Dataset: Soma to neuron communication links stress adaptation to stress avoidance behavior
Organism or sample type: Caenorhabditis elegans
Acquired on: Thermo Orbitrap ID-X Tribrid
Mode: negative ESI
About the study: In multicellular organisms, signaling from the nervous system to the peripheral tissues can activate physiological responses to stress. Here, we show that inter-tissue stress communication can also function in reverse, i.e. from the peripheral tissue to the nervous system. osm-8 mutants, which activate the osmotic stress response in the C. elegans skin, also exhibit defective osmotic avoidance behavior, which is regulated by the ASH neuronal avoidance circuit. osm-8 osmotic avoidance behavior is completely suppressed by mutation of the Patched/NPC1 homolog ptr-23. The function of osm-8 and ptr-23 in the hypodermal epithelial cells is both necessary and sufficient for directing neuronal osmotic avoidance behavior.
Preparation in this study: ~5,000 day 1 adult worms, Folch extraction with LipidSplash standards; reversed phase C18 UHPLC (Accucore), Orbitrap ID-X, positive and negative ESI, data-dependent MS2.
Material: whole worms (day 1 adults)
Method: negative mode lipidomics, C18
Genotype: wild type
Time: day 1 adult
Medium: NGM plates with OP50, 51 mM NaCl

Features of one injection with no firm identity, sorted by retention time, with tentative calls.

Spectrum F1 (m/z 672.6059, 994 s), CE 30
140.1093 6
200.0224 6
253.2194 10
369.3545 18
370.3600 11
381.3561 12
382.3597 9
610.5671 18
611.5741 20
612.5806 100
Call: Reads as inorganic or metal-containing ion. The spectrum may be mixed.

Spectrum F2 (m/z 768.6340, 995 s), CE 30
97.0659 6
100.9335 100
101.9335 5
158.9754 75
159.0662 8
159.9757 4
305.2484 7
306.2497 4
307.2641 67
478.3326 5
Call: Unassigned. The spectrum may be mixed.

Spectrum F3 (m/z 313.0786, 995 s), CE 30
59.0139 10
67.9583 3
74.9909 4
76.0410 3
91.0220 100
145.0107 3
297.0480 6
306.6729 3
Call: Tentative formulas, best first: C11H21O6S2-, score 0.10. The spectrum may be mixed.

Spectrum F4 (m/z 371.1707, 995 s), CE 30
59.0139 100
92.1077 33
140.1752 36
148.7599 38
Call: Ion formula probably C18H27O8-. Some main peaks are unassigned, so the spectrum may be mixed. The spectrum may be mixed.

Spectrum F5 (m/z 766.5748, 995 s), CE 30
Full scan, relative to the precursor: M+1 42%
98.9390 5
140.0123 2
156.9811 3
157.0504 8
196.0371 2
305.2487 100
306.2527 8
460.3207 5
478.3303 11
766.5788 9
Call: C44H81NO7P-; most likely C44H82NO7P as [M-H]-. No structure assigned. Class: Glycerophospholipids.
Peaks:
  157.0504 = C7H9O4-
  305.2487 = C20H33O2-
  460.3207 = C24H47NO5P-
  478.3303 = C24H49NO6P-
  766.5788 = C44H81NO7P- precursor

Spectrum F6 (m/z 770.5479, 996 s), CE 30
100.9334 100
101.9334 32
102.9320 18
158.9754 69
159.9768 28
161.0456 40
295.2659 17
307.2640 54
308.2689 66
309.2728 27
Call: Unknown.

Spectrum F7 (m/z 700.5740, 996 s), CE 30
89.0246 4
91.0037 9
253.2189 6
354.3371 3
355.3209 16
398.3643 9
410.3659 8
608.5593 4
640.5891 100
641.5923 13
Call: Ion formula probably C40H78NO8-. The spectrum may be mixed.
Peaks:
  91.0037 = C2H3O4-
  355.3209 = C22H43O3-
  398.3643 = C24H48NO3-

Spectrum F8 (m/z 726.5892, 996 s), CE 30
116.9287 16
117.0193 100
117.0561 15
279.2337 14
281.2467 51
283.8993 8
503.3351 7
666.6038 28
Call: Not annotated.
